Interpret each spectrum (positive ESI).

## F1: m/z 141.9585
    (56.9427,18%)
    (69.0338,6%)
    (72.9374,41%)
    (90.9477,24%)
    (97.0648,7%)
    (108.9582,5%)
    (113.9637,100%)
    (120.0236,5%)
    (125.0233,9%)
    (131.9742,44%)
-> Likely inorganic or metal-containing ion. Eluted at 0.2 min.

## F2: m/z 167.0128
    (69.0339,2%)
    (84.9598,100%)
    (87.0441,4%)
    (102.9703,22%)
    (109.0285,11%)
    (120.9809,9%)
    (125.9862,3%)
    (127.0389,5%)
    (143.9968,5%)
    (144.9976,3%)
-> Reads as calcium adduct ion (CaC5H7N2O2+). Eluted at 0.3 min.

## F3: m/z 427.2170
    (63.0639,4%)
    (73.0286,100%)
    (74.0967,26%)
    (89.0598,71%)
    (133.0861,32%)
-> Low-mass fragments fit 89.0598 C4H9O2+, 74.0967 C4H12N+, 73.0286 C3H5O2+. No confident formula. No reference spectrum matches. Eluted at 0.1 min.

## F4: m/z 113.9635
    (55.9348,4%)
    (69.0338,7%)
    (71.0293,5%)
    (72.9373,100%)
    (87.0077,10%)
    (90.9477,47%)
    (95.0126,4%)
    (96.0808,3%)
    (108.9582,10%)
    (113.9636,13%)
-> Reads as iron adduct ion (FeC2H4NO+). Eluted at 0.2 min.

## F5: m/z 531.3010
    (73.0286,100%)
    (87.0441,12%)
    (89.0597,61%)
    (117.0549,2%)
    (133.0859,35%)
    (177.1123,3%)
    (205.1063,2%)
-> Ion formula probably C23H47O13+. Eluted at 0.1 min.
Annotated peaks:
73.0286 = C3H5O2+
87.0441 = C4H7O2+
89.0597 = C4H9O2+
Ranked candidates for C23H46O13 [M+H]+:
0.11 O=C(O)CCOCCOCCOCCOCCOCCOCCOCCOCCOCCOCCO
0.07 O=COCCOCCOCCOCCOCCOCCOCCOCCOCCOCCOCCO (in silico)
0.06 COC(=O)COCCOCCOCCOCCOCCOCCOCCOCCOCCOCCO
0.76 none of these

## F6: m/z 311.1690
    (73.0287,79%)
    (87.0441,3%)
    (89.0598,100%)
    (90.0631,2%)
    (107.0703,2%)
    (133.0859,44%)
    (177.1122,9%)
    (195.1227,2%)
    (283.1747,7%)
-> Likely O=COCCOCCOCCOCCOCCOCCO (C13H26O8, [M+H]+). Eluted at 0.0 min.
Annotated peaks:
73.0287 = C3H5O2+
89.0598 = C4H9O2+ (piece *CCOCCO)
177.1122 = C8H17O4+ (piece *CCOCCOCCOCCO)
283.1747 = C12H27O7+ (loss of CO)
Ranked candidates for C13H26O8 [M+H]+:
0.71 O=COCCOCCOCCOCCOCCOCCO
0.03 O=C(O)CCOCCOCCOCCOCCOCCO
0.26 none of these

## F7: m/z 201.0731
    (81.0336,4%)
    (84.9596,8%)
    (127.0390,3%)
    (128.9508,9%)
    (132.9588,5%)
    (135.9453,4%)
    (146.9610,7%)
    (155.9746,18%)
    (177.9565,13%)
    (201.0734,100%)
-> Likely inorganic or metal-containing ion. This scan alone may not settle the call. Eluted at 0.2 min.

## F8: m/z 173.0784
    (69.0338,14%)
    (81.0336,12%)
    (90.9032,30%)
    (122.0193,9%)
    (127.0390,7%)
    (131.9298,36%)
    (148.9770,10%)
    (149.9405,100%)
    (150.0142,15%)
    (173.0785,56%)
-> Ion formula probably C6H14NaO4+. Much of the strong signal is not assigned to this ion. Eluted at 0.2 min.

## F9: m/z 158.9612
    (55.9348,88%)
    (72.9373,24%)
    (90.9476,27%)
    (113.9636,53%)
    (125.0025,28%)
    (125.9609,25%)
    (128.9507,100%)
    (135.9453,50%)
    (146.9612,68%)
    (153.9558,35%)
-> Likely inorganic or metal-containing ion. Eluted at 0.2 min.

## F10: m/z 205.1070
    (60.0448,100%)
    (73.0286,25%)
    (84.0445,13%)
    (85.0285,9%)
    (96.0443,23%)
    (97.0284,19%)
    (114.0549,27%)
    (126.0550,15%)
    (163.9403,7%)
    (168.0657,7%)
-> Composition C9H17O5+; not identified further. This ion alone may not settle the call. Much of the strong signal is not assigned to this ion. Eluted at 0.1 min.

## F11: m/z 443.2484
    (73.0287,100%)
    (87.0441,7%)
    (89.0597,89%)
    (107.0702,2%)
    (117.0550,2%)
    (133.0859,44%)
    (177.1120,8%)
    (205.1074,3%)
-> Likely formula C19H38O11 ([M+H]+, ion C19H39O11+). Eluted at 0.1 min.
Annotated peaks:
73.0287 = C3H5O2+
87.0441 = C4H7O2+
89.0597 = C4H9O2+
177.1120 = C8H17O4+
Ranked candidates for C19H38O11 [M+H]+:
0.17 O=COCCOCCOCCOCCOCCOCCOCCOCCOCCO (in silico)
0.05 O=C(O)CCOCCOCCOCCOCCOCCOCCOCCOCCO
0.78 none of these

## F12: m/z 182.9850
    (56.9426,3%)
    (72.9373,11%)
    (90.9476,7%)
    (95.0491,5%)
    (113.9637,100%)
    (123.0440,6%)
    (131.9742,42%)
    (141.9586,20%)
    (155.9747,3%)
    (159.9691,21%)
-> Likely inorganic or metal-containing ion. Eluted at 0.2 min.

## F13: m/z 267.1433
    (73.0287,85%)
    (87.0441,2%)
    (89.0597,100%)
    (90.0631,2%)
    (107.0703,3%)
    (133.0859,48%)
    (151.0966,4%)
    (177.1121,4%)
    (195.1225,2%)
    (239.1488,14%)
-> Likely formula C11H22O7 ([M+H]+, ion C11H23O7+). This scan alone may not settle the call. Eluted at 0.1 min.
Annotated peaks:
73.0287 = C3H5O2+
89.0597 = C4H9O2+
177.1121 = C8H17O4+ (loss of C3H6O3)
239.1488 = C10H23O6+ (loss of CO)
Ranked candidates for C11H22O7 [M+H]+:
0.18 O=COCCOCCOCCOCCOCCO (in silico)
0.82 none of these

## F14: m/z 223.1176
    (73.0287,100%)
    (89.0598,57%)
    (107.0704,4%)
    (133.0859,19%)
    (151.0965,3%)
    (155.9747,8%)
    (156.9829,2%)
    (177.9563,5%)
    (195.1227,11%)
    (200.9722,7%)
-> [M+H]+ of C9H18O6; a weak lead is 2-[2-[2-(2-hydroxyethoxy)ethoxy]ethoxy]ethyl formate, O=COCCOCCOCCOCCO or something close to it. Eluted at 0.3 min.
Annotated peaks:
73.0287 = C3H5O2+
89.0598 = C4H9O2+
195.1227 = C8H19O5+ (loss of CO)
Ranked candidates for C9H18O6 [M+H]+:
0.44 2-[2-[2-(2-hydroxyethoxy)ethoxy]ethoxy]ethyl formate, O=COCCOCCOCCOCCO
0.56 none of these

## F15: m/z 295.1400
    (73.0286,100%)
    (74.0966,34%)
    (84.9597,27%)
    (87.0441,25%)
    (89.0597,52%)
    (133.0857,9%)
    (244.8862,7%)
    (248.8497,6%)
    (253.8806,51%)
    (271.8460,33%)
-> Low-mass fragments fit 89.0597 C4H9O2+, 87.0441 C4H7O2+, 74.0966 C4H12N+, 73.0286 C3H5O2+. No confident formula. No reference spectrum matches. Eluted at 0.1 min.

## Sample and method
Mass spectrometer: Q Exactive
Method: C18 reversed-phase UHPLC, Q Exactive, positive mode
Run type: blank
Title: EMP 500 Metabolomics
Tags: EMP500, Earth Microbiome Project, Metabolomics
